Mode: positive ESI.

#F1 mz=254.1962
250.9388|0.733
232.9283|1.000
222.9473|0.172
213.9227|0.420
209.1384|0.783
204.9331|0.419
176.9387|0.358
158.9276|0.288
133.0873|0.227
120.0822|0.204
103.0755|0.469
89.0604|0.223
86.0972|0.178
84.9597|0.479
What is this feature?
Best ion formula, uncertain: C11H28NO5+. A better scan would help confirm this. Much of the strong signal is not assigned to this ion. Retention 1.3 min.

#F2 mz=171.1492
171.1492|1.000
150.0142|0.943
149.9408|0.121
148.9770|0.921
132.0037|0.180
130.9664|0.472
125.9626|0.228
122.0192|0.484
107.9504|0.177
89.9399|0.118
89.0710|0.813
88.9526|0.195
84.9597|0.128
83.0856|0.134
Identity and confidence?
Best ion formula, uncertain: C9H19N2O+. A better scan would help confirm this. Much of the strong signal is not assigned to this ion. Retention 1.3 min.

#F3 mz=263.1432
263.1423|0.051 precursor
246.0945|0.043
245.0920|0.119
170.0600|0.045
162.0548|0.056
159.0919|0.091 C10H11N2+
158.9964|0.036
150.0584|0.192 C5H12NO2S+
144.0808|0.102 C10H10N+
133.0317|0.042 C5H9O2S+
104.0526|0.039
98.9752|0.033
87.0998|0.070
86.0965|1.000 C5H12N+
What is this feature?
[M+H]+ of C11H22N2O3S; probably Leu-met, CSCCC(NC(=O)C(N)CC(C)C)C(=O)O or a near isomer. Likely class: Carboxylic acids and derivatives. Retention 1.3 min.
Ranked candidates for C11H22N2O3S [M+H]+: Leu-met, CSCCC(NC(=O)C(N)CC(C)C)C(=O)O: 39% | H-Ile-Met-OH, CCC(C)C(N)C(=O)NC(CCSC)C(=O)O: 6% | other: 55%

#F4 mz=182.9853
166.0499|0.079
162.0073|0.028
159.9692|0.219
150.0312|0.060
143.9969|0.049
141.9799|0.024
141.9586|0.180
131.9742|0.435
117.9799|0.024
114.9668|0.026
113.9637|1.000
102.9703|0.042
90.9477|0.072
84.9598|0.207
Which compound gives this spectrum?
Likely inorganic or metal-containing ion. Retention 1.3 min.

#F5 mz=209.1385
209.1381|0.084 precursor
192.1047|0.055
165.1120|0.034
151.0392|0.037
149.0598|0.046
147.1017|0.056 C7H15O3+ from *CCOCCOCCOC
133.0859|0.200 C6H13O3+
120.0809|0.034
104.0798|0.056
103.0754|1.000 C5H11O2+ from *CCOCCOC
90.0640|0.025
89.0597|0.608 C4H9O2+
84.9607|0.035
84.0817|0.025
What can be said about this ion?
Likely COCCOCCOCCOCCO (C9H20O5, [M+H]+). Retention 1.3 min.
Ranked candidates for C9H20O5 [M+H]+: COCCOCCOCCOCCO: 82% | other: 18%

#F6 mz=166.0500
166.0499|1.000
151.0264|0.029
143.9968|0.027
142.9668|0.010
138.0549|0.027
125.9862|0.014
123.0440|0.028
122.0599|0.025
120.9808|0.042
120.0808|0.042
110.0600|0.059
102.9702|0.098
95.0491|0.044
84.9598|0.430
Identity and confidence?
Probably not a sample metabolite as such: calcium adduct ion, CaC2H12N3O3+. Retention 1.3 min.

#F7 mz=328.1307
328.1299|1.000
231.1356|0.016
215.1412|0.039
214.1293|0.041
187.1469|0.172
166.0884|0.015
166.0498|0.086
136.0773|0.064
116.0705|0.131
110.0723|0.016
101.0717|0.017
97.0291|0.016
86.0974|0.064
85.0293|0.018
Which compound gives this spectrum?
Low-mass fragments fit 116.0705 C5H10NO2+, 101.0717 C4H9N2O+, 97.0291 C5H5O2+, 85.0293 C4H5O2+. Retention 1.3 min.

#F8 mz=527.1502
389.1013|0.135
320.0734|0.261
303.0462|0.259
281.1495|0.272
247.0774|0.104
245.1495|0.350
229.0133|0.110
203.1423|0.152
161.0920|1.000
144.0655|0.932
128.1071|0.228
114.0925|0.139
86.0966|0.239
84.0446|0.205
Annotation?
Low-mass fragments fit 161.0920 C6H13N2O3+, 144.0655 C6H10NO3+, 86.0966 C5H12N+, 84.0446 C4H6NO+. Formula candidates: C22H27N2O13+, score 0.40. Retention 1.3 min.

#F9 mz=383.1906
383.1900|1.000 precursor
366.1871|0.016 C15H27N4NaO5+•
365.1801|0.074 C15H26N4NaO5+
353.1796|0.046 C14H26N4NaO5+
340.1739|0.028
339.1639|0.149 C13H24N4NaO5+
304.1273|0.032
225.1212|0.062 C9H18N2NaO3+
213.1234|0.077 C10H17N2O3+
185.0441|0.022
166.0885|0.029
136.0773|0.041
120.0817|0.016 C8H10N+
116.0713|0.015 C5H10NO2+
Which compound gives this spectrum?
Best ion formula, uncertain: C15H28N4NaO6+. Retention 1.3 min.

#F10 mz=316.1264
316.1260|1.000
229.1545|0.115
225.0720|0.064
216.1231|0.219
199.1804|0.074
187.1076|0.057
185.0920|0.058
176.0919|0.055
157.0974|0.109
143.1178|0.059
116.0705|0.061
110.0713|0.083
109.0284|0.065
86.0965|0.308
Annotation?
Low-mass fragments fit 116.0705 C5H10NO2+, 86.0965 C5H12N+. Retention 1.4 min.

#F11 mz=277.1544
277.1542|0.545 precursor
257.0583|0.026
242.1378|0.021
219.0847|0.162
218.0814|1.000 C12H12NO3+
191.0896|0.060
190.0863|0.386 C11H12NO2+
163.0798|0.022
146.0600|0.113 C9H8NO+
132.0443|0.122 C8H6NO+
87.0441|0.043 C4H7O2+
86.0965|0.062 C5H12N+
Best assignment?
Best ion formula, uncertain: C15H21N2O3+. Retention 1.4 min.
Ranked candidates for C15H21N2O3 [M]+: C[N+](C)(C)CCOC(=O)CC1C(=O)Nc2ccccc21 (in silico): 13% | other: 87%

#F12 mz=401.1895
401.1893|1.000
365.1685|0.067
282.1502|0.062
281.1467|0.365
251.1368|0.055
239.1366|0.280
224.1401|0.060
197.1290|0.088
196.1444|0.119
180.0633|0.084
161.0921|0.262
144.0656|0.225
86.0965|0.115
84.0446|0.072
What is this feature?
Losses from the precursor: 2 H2O to 365.1685, C6H10O5 to 239.1366. Low-mass fragments fit 161.0921 C6H13N2O3+, 144.0656 C6H10NO3+, 86.0965 C5H12N+, 84.0446 C4H6NO+. Retention 1.4 min.

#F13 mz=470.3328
470.3336|0.228 precursor
259.1842|0.154
258.1809|1.000 C12H24N3O3+
258.1431|0.029
240.1743|0.028
226.1558|0.053 C11H20N3O2+
185.1646|0.109 C10H21N2O+
161.1285|0.274 C7H17N2O2+
144.1020|0.155 C7H14NO2+
140.0682|0.200
129.1021|0.078 C6H13N2O+
88.0401|0.025
86.0965|0.193 C5H12N+
84.0817|0.034
Annotation?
Likely formula C23H43N5O5 ([M+H]+, ion C23H44N5O5+). Retention 1.4 min.

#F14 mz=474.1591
430.0435|0.108
334.0984|0.052 C9H20NO12+
286.0001|0.075
208.0607|0.314 C10H10NO4+
190.0500|0.344 C10H8NO3+
163.0588|0.137
162.0551|1.000 C9H8NO2+
145.0496|0.129 C6H9O4+
127.0390|0.162 C6H7O3+
120.0810|0.089 C8H10N+
109.0296|0.090
97.0285|0.136 C5H5O2+
86.0965|0.063 C5H12N+
85.0285|0.171 C4H5O2+
Which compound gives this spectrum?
Best ion formula, uncertain: C20H28NO12+. Retention 1.4 min.

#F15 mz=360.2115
360.2082|0.157
199.1805|0.194 C11H23N2O+
199.1443|0.260 C10H19N2O2+
171.1492|0.733 C9H19N2O+
162.0762|0.730 C6H12NO4+
145.0515|0.243 C9H7NO+•
144.0656|0.395 C6H10NO3+
143.1182|0.127 C7H15N2O+
127.0391|0.170 C6H7O3+
102.0914|0.391 C5H12NO+
97.0284|0.127 C5H5O2+
86.0965|1.000 C5H12N+
85.0285|0.319 C4H5O2+
84.0446|0.144 C4H6NO+
Best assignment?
Best ion formula, uncertain: C16H30N3O6+. This spectrum alone may not be enough to confirm it. Retention 1.4 min.

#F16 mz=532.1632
370.1129|0.087 C16H20NO9+
308.0904|0.138 C15H16O7+•
233.0598|0.081 C16H9O2+
225.0756|0.179 C11H13O5+
209.0647|0.089
208.0606|0.786 C10H10NO4+
190.0498|0.467 C10H8NO3+
183.0652|0.195 C9H11O4+
179.0484|0.227 C13H7O+
163.0586|0.089
162.0550|1.000 C9H8NO2+
162.0221|0.153
85.0286|0.123 C4H5O2+
76.0218|0.099
Identity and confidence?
Likely formula C22H29NO14 ([M+H]+, ion C22H30NO14+). Retention 1.4 min.

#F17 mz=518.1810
309.0930|0.111
308.0905|0.802
233.0589|0.266
212.0998|0.119
211.0965|1.000 C11H15O4+
182.0898|0.102
181.0859|0.619 C10H13O3+
179.0485|0.872
167.0703|0.785 C9H11O3+
162.0220|0.484 C5H8NO3S+
149.0596|0.262 C9H9O2+
144.0133|0.098 CH6NO7+
140.0681|0.361
76.0218|0.286 C2H6NS+
Identity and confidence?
Likely formula C21H31N3O10S ([M+H]+, ion C21H32N3O10S+). Retention 1.4 min.
Ranked candidates for C21H31N3O10S [M+H]+: COc1cc(C(CCO)SCC(NC(=O)CCC(N)C(=O)O)C(=O)NCC(=O)O)cc(OC)c1O (in silico): 22% | other: 78%

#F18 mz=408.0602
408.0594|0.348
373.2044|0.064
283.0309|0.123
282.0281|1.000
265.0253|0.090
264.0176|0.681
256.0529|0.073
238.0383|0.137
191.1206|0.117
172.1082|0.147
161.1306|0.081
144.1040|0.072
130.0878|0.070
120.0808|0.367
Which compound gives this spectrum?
Low-mass fragments fit 120.0808 C8H10N+. Retention 1.5 min.

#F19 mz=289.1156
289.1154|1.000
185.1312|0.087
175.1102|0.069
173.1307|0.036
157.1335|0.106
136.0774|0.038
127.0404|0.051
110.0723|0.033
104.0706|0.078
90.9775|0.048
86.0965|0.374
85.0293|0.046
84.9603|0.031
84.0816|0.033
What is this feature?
Low-mass fragments fit 104.0706 C4H10NO2+, 86.0965 C5H12N+, 85.0293 C4H5O2+, 84.0816 C5H10N+. Retention 1.5 min.

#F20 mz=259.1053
259.1051|1.000 precursor
237.9118|0.020
161.1286|0.037
144.1018|0.035 C7H14NO2+
143.1196|0.025
142.0881|0.018
136.0775|0.024
132.0496|0.026
129.1024|0.038 C6H13N2O+
120.0656|0.044 C4H10NO3+
114.0927|0.029
88.0225|0.021
86.0965|0.173 C5H12N+
84.0809|0.038 C5H10N+
What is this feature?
Likely formula C12H16N2O3 ([M+Na]+, ion C12H16N2NaO3+). This ion alone may not settle the call. Retention 1.5 min.

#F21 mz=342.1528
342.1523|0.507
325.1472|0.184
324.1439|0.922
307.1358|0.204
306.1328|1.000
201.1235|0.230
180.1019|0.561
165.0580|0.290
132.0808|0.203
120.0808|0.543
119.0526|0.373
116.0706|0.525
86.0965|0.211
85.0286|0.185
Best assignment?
Losses from the precursor: 2 H2O to 306.1328. Formula candidates: C16H24NO7+, score 0.69. The first would be C16H23NO7 as [M+H]+. If C16H24NO7+: fragments: 324.1439 C16H22NO6+, 306.1328 C16H20NO5+, 180.1019 C10H14NO2+, 132.0808 C9H10N+, 120.0808 C8H10N+, 116.0706 C5H10NO2+, 86.0965 C5H12N+, 85.0286 C4H5O2+. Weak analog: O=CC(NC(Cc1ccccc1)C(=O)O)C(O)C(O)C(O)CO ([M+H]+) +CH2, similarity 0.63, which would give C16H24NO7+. Retention 1.5 min.

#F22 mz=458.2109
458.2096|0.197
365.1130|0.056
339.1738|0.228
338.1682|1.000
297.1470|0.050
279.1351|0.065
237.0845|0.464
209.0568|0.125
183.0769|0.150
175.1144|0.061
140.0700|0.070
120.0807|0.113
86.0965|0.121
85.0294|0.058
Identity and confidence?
Low-mass fragments fit 120.0807 C8H10N+, 86.0965 C5H12N+, 85.0294 C4H5O2+. Retention 1.5 min.

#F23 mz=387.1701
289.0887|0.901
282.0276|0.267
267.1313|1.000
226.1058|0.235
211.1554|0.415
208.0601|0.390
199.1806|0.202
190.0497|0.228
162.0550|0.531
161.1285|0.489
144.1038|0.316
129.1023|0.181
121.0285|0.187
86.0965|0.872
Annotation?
Low-mass fragments fit 86.0965 C5H12N+. Retention 1.5 min.

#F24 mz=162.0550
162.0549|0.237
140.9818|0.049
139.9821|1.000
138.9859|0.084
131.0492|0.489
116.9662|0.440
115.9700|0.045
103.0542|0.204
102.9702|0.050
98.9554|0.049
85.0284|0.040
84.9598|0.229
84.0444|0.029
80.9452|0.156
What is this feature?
Best ion formula, uncertain: C9H8NO2+. May be an in-source fragment. Much of the strong signal is not assigned to this ion. Retention 1.5 min.

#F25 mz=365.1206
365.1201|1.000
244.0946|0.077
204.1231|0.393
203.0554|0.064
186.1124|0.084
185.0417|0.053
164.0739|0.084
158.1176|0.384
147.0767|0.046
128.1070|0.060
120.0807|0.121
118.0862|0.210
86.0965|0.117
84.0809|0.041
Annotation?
Low-mass fragments fit 120.0807 C8H10N+, 118.0862 C5H12NO2+, 86.0965 C5H12N+, 84.0809 C5H10N+. Retention 1.6 min.

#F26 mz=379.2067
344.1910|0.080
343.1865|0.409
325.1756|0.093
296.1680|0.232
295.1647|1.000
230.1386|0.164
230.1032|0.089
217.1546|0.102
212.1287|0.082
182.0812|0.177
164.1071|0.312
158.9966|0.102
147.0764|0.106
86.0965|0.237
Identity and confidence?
Losses from the precursor: 2 H2O to 343.1865, C6H10O5 to 217.1546. Formula candidates: C16H31N2O8+, score 0.62. The first would be C16H30N2O8 as [M+H]+. If C16H31N2O8+: assigned ions: 343.1865 C16H27N2O6+, 325.1756 C16H25N2O5+, 295.1647 C15H23N2O4+, 230.1386 C11H20NO4+, 230.1032 C10H16NO5+, 217.1546 C10H21N2O3+, 212.1287 C11H18NO3+, 182.0812 C9H12NO3+, 164.1071 C10H14NO+, 147.0764 C5H11N2O3+, 86.0965 C5H12N+. Retention 1.6 min.

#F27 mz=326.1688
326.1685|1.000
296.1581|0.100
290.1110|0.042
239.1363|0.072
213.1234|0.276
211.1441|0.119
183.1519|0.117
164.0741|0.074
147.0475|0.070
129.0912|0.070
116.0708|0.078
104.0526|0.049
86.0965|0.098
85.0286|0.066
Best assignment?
Losses from the precursor: CH2O to 296.1581. Low-mass fragments fit 129.0912 C7H13O2+, 116.0708 C5H10NO2+, 86.0965 C5H12N+, 85.0286 C4H5O2+. Retention 1.6 min.

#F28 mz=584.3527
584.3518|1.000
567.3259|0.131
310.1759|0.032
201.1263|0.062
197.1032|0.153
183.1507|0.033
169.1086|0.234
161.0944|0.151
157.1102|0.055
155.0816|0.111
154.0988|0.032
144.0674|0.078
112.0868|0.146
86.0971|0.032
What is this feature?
Losses from the precursor: NH3 to 567.3259. Low-mass fragments fit 86.0971 C5H12N+. Retention 1.6 min.

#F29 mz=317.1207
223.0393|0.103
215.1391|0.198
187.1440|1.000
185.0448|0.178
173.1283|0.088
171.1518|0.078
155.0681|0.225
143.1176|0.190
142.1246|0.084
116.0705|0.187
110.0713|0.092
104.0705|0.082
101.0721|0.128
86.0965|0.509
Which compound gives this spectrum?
Losses from the precursor: C6H10O5 to 155.0681. Low-mass fragments fit 116.0705 C5H10NO2+, 104.0705 C4H10NO2+, 86.0965 C5H12N+. Retention 1.6 min.

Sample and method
Sample origin: Zea mays
Mass spectrometer: Q-Exactive
Preparation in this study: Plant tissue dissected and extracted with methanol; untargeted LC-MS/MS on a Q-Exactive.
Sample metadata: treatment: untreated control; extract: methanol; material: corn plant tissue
Data set: Corn-Bacillus Interaction V
